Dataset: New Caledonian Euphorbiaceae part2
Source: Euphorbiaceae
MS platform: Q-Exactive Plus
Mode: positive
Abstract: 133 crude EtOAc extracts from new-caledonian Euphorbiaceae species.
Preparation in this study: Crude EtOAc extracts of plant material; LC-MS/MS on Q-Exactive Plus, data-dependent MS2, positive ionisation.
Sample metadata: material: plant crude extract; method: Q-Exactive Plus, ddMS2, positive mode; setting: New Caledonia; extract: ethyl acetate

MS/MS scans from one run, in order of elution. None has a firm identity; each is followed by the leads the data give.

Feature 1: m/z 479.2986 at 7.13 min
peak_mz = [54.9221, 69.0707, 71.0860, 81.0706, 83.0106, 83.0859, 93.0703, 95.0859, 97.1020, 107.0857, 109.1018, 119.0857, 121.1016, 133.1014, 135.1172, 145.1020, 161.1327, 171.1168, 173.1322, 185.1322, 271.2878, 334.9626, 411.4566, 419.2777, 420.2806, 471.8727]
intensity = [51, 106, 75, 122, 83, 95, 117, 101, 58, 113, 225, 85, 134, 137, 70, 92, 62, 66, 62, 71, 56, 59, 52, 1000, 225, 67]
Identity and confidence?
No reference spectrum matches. Formula: undetermined. Small ions: 173.1322 C13H17+, 171.1168 C13H15+, 161.1327 C12H17+, 145.1020 C11H13+, 119.0857 C9H11+, 109.1018 C8H13+, 107.0857 C8H11+, 97.1020 C7H13+, 95.0859 C7H11+, 93.0703 C7H9+, 83.0859 C6H11+, 81.0706 C6H9+, 71.0860 C5H11+, 69.0707 C5H9+.

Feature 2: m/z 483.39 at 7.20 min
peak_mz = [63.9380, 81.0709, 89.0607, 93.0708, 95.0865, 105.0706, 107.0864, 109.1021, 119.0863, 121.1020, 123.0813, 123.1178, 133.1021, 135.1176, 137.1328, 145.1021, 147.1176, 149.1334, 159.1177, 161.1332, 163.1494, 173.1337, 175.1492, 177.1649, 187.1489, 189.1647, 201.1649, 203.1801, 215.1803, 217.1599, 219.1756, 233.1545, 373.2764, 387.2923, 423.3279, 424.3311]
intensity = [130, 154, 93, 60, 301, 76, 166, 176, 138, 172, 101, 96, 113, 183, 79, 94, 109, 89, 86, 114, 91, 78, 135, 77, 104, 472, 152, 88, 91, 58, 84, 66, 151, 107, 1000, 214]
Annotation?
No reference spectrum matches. Formula: undetermined. Small ions: 173.1337 C13H17+, 163.1494 C12H19+, 161.1332 C12H17+, 159.1177 C12H15+, 145.1021 C11H13+, 137.1328 C10H17+, 123.0813 C8H11O+, 119.0863 C9H11+, 109.1021 C8H13+, 107.0864 C8H11+, 105.0706 C8H9+, 95.0865 C7H11+, 93.0708 C7H9+, 89.0607 C4H9O2+, 81.0709 C6H9+.

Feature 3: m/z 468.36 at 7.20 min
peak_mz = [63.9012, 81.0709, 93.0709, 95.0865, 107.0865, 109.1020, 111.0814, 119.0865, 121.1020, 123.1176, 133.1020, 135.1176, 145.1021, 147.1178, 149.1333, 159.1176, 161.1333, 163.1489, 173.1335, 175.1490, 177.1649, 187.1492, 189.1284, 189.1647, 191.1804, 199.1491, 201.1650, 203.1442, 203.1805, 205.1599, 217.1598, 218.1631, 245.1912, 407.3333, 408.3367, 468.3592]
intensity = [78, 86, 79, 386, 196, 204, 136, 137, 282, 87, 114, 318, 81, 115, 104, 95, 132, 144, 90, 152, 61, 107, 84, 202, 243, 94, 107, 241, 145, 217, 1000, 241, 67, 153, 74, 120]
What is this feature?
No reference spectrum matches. Formula: undetermined. Small ions: 173.1335 C13H17+, 163.1489 C12H19+, 161.1333 C12H17+, 159.1176 C12H15+, 145.1021 C11H13+, 119.0865 C9H11+, 111.0814 C7H11O+, 109.1020 C8H13+, 107.0865 C8H11+, 95.0865 C7H11+, 93.0709 C7H9+, 81.0709 C6H9+.

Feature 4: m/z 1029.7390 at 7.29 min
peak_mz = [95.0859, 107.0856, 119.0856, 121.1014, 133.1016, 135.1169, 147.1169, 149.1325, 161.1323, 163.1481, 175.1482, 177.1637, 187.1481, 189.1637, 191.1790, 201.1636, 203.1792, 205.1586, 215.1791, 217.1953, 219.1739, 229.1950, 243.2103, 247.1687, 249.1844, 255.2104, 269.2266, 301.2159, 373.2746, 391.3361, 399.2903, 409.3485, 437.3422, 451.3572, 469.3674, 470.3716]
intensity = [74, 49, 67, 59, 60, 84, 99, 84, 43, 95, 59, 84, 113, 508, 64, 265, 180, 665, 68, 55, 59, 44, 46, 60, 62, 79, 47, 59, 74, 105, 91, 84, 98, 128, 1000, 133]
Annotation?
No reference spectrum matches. Formula: undetermined. Small ions: 163.1481 C12H19+, 119.0856 C9H11+, 95.0859 C7H11+.

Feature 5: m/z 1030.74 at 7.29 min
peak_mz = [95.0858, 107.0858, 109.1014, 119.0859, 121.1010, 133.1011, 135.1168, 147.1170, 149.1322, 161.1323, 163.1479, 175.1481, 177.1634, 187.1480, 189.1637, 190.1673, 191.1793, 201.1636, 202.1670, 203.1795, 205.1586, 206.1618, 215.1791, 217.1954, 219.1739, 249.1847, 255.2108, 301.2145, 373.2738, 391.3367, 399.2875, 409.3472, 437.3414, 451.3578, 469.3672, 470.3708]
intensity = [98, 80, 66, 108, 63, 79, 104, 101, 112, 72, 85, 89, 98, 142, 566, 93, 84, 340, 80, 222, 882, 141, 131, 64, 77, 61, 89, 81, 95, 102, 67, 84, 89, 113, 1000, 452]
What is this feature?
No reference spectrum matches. Formula: undetermined. Small ions: 163.1479 C12H19+, 161.1323 C12H17+, 119.0859 C9H11+, 109.1014 C8H13+, 107.0858 C8H11+, 95.0858 C7H11+.

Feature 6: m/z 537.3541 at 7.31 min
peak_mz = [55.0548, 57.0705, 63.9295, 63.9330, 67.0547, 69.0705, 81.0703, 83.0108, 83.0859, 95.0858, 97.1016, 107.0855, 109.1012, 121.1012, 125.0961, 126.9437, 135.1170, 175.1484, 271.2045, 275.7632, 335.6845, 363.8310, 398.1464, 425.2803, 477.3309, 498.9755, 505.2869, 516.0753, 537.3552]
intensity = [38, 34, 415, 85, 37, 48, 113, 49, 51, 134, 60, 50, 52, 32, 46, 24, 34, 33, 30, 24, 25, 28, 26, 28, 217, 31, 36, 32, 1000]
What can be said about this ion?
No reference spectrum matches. Formula: undetermined. Small ions: 109.1012 C8H13+, 107.0855 C8H11+, 97.1016 C7H13+, 95.0858 C7H11+, 83.0859 C6H11+, 81.0703 C6H9+, 69.0705 C5H9+, 67.0547 C5H7+, 57.0705 C4H9+, 55.0548 C4H7+.

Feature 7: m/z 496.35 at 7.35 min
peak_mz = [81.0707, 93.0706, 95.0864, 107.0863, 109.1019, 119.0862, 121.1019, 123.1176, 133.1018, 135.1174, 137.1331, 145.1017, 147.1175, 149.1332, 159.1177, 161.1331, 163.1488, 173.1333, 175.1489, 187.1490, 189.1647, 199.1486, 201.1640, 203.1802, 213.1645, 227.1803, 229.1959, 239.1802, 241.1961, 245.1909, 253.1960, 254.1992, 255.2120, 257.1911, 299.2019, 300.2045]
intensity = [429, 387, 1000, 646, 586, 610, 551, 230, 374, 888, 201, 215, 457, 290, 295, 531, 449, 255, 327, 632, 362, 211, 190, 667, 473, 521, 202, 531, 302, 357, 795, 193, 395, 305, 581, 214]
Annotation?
Ion formula probably C32H47O4+. The selected precursor is its M+1 isotope peak.

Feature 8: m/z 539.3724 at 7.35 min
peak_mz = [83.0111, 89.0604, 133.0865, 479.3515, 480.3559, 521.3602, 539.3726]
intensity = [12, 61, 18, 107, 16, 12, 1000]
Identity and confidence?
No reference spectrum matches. Formula: undetermined. Small ions: 89.0604 C4H9O2+. Commonly read as 89.0604 (polyethylene glycol unit), though other structures fit.

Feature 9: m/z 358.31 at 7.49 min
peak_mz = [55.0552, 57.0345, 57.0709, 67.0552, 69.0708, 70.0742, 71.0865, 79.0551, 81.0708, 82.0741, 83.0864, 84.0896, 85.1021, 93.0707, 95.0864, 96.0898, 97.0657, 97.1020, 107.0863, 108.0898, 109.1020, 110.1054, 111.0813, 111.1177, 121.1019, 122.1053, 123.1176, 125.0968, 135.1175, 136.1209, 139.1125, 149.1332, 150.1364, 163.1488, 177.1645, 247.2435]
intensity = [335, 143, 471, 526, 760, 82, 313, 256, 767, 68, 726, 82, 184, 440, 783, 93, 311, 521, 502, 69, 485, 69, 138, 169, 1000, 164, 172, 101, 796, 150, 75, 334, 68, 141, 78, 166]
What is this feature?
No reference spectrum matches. Formula: undetermined. Small ions: 163.1488 C12H19+, 139.1125 C9H15O+, 125.0968 C8H13O+, 111.1177 C8H15+, 111.0813 C7H11O+, 109.1020 C8H13+, 107.0863 C8H11+, 97.1020 C7H13+, 97.0657 C6H9O+, 95.0864 C7H11+, 93.0707 C7H9+, 85.1021 C6H13+, 83.0864 C6H11+, 81.0708 C6H9+, 79.0551 C6H7+, 71.0865 C5H11+, 69.0708 C5H9+, 67.0552 C5H7+, 57.0709 C4H9+, 57.0345 C3H5O+, 55.0552 C4H7+.

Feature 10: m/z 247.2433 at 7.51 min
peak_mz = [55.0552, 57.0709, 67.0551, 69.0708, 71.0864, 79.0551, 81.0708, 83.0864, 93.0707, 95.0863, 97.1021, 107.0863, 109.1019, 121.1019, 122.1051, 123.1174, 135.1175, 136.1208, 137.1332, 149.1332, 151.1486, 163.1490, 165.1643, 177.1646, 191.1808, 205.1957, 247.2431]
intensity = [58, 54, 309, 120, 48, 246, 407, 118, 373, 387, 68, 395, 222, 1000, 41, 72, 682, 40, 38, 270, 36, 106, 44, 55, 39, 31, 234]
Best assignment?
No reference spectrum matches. Formula: undetermined. Small ions: 163.1490 C12H19+, 109.1019 C8H13+, 107.0863 C8H11+, 97.1021 C7H13+, 95.0863 C7H11+, 93.0707 C7H9+, 83.0864 C6H11+, 81.0708 C6H9+, 79.0551 C6H7+, 69.0708 C5H9+, 67.0551 C5H7+, 57.0709 C4H9+, 55.0552 C4H7+.

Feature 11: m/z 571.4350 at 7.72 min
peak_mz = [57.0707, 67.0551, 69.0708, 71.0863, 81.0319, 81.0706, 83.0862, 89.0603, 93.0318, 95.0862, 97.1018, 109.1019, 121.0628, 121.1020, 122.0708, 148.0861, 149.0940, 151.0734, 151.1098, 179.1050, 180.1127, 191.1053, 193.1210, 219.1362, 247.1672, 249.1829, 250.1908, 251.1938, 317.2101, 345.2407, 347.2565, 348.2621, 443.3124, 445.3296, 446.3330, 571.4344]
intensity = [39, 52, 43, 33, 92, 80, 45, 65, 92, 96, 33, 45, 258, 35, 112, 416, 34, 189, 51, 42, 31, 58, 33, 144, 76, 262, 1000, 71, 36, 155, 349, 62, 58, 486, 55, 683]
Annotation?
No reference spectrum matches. Formula: undetermined. Small ions: 122.0708 C6H8N3+, 95.0862 C7H11+, 89.0603 C4H9O2+, 81.0706 C6H9+, 67.0551 C5H7+.

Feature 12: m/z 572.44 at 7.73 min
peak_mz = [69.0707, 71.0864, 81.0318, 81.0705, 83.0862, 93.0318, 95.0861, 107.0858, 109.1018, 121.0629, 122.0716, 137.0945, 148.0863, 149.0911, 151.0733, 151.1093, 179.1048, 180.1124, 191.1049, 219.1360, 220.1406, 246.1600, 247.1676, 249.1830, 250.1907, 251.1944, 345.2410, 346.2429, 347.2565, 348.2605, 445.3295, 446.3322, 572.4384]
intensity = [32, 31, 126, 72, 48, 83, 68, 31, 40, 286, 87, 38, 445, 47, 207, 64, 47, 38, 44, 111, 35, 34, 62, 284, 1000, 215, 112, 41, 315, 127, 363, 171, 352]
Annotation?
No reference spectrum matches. Formula: undetermined. Small ions: 95.0861 C7H11+, 81.0705 C6H9+.

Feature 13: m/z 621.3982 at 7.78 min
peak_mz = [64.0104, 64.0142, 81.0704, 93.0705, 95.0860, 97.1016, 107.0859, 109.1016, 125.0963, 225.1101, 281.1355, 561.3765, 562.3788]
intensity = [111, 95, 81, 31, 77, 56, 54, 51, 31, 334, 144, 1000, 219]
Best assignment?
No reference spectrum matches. Formula: undetermined. Small ions: 109.1016 C8H13+, 107.0859 C8H11+, 97.1016 C7H13+, 95.0860 C7H11+, 81.0704 C6H9+.

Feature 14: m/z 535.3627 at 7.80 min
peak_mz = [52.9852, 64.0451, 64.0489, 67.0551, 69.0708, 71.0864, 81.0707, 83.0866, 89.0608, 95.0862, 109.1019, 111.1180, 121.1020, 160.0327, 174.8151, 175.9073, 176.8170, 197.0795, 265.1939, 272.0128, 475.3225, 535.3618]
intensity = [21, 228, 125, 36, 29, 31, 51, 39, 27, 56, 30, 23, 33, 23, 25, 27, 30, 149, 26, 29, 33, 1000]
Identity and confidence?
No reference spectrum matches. Formula: undetermined. Small ions: 111.1180 C8H15+, 109.1019 C8H13+, 95.0862 C7H11+, 89.0608 C4H9O2+, 83.0866 C6H11+, 81.0707 C6H9+, 71.0864 C5H11+, 69.0708 C5H9+, 67.0551 C5H7+.

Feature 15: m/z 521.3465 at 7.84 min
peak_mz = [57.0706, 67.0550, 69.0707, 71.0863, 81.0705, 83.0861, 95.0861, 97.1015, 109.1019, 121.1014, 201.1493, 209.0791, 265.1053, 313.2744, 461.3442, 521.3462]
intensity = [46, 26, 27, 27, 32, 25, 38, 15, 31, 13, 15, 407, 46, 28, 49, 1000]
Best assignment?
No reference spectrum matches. Formula: undetermined. Small ions: 109.1019 C8H13+, 95.0861 C7H11+, 83.0861 C6H11+, 81.0705 C6H9+, 71.0863 C5H11+, 69.0707 C5H9+, 67.0550 C5H7+, 57.0706 C4H9+.
